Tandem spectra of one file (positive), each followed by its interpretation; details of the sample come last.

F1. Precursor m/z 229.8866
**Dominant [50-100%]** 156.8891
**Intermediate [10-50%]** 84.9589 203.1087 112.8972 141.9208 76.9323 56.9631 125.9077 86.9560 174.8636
Likely inorganic or metal-containing ion. Confidence 0.65. RT 26.0 min.

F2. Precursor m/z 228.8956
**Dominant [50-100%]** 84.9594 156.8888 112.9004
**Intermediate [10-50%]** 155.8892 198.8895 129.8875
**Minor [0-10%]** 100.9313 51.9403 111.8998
Likely inorganic or metal-containing ion. Confidence 0.65. RT 26.0 min.

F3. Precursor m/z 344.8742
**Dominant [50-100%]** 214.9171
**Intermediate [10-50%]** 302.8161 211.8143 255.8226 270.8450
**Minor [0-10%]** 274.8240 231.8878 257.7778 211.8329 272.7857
Likely inorganic or metal-containing ion. Confidence 0.65. RT 26.0 min.

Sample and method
The study covers: Tolypocladium inflatum, Tolypocladium geodes, Tolypocladium cylindrosporum, Tolypocladium tundrense
Acquired on: 6545 Q-TOF LC/MS
Study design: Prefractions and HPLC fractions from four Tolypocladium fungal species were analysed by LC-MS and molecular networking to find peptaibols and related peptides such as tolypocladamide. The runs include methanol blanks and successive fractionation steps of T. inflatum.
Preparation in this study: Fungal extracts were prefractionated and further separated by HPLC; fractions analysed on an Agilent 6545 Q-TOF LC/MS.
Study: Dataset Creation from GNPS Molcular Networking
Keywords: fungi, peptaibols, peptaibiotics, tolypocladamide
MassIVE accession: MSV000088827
